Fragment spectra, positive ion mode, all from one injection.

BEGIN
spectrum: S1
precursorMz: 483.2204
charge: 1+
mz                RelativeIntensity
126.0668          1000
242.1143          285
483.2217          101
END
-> No confident formula. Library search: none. RT 316 s.

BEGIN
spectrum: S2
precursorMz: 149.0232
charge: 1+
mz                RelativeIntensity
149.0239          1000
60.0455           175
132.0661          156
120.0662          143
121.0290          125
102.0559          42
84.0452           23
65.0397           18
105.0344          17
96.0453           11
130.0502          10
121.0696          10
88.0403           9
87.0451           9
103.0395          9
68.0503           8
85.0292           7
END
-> Low-mass fragments fit 102.0559 C4H8NO2+, 88.0403 C3H6NO2+, 87.0451 C4H7O2+, 84.0452 C4H6NO+, 65.0397 C5H5+. No confident formula. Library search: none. RT 318 s.

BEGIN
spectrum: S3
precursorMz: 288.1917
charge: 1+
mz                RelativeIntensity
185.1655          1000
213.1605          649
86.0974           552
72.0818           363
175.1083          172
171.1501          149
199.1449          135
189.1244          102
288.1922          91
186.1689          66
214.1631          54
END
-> Low-mass fragments fit 171.1501 C9H19N2O+, 86.0974 C5H12N+, 72.0818 C4H10N+. No confident formula. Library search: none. RT 319 s.

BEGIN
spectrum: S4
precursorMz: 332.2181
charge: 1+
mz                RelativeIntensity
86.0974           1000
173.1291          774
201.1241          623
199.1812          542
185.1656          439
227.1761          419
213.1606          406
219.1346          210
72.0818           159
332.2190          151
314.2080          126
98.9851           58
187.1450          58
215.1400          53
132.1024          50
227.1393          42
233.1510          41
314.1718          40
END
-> Low-mass fragments fit 86.0974 C5H12N+, 72.0818 C4H10N+. No confident formula. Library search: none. RT 320 s.

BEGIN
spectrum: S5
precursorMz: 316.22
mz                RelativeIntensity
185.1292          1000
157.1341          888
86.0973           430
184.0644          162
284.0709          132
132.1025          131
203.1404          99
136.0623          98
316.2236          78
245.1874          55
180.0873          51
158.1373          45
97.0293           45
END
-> Low-mass fragments fit 132.1025 C6H14NO2+, 86.0973 C5H12N+. No confident formula. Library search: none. RT 320 s.

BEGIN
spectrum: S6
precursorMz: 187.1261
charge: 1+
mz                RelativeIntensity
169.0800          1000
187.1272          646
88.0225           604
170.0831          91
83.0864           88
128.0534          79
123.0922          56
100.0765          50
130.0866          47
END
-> Low-mass fragments fit 83.0864 C6H11+. No confident formula. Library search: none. RT 321 s.

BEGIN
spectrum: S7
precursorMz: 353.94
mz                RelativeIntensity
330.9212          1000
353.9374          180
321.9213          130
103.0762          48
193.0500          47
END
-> Likely inorganic or metal-containing ion. Confidence 0.80. RT 323 s.

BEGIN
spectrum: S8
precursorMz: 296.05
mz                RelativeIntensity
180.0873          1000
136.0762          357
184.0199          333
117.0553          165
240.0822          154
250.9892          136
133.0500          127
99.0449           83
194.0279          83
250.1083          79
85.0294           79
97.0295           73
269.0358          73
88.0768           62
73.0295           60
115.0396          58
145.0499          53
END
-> Low-mass fragments fit 117.0553 C5H9O3+, 115.0396 C5H7O3+, 88.0768 C4H10NO+, 85.0294 C4H5O2+, 73.0295 C3H5O2+. No confident formula. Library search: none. RT 323 s.

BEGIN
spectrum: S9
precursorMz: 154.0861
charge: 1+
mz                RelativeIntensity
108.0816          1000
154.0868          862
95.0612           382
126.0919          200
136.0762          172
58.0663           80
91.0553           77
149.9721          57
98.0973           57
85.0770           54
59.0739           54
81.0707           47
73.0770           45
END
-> Low-mass fragments fit 126.0919 C7H12NO+, 108.0816 C7H10N+, 98.0973 C6H12N+, 95.0612 C5H7N2+, 91.0553 C7H7+, 85.0770 C4H9N2+. No confident formula. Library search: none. RT 325 s.

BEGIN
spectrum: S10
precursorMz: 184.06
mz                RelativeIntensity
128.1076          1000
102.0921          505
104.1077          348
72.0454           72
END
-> Low-mass fragments fit 72.0454 C3H6NO+. No confident formula. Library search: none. RT 326 s.

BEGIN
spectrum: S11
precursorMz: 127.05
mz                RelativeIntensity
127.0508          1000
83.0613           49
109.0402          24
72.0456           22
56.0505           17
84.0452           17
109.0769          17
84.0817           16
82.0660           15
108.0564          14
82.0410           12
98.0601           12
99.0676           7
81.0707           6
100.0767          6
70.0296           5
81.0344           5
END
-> Low-mass fragments fit 109.0402 C5H5N2O+, 84.0452 C4H6NO+, 83.0613 C4H7N2+, 81.0344 C5H5O+, 70.0296 C3H4NO+, 56.0505 C3H6N+. No confident formula. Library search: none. RT 327 s.

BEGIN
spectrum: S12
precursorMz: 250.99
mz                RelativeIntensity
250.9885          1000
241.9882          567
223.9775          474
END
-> Likely inorganic or metal-containing ion. Confidence 0.80. RT 328 s.

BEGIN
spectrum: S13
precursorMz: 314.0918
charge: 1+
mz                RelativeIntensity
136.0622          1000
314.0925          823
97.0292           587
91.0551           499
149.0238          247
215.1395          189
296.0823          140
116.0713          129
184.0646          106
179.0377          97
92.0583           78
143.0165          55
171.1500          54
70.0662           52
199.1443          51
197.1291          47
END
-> Low-mass fragments fit 116.0713 C5H10NO2+, 97.0292 C5H5O2+, 91.0551 C7H7+, 70.0662 C4H8N+. No confident formula. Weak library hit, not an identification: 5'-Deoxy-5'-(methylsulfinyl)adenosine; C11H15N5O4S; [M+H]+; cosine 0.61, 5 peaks. RT 329 s.

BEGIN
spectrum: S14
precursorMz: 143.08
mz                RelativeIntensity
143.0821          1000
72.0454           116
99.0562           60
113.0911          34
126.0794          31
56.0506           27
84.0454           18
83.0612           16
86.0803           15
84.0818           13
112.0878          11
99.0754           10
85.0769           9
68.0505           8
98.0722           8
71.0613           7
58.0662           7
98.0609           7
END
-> Possibly a dimer of the ion at 72.0454. Low-mass fragments fit 99.0562 C4H7N2O+, 71.0613 C3H7N2+, 58.0662 C3H8N+. No confident formula. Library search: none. RT 329 s.

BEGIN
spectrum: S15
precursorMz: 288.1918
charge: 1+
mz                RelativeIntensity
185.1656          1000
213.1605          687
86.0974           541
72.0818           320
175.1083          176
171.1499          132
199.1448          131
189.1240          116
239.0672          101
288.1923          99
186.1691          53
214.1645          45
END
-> Low-mass fragments fit 86.0974 C5H12N+, 72.0818 C4H10N+. No confident formula. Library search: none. RT 330 s.

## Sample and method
Source: Avena barbata
MS platform: Q Exactive
Preparation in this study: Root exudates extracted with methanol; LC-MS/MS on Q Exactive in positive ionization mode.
Material: root exudate
Extract: methanol
Setting: hydroponic culture
Method: positive mode, MS/MS, Q Exactive
Time: 9 weeks
Data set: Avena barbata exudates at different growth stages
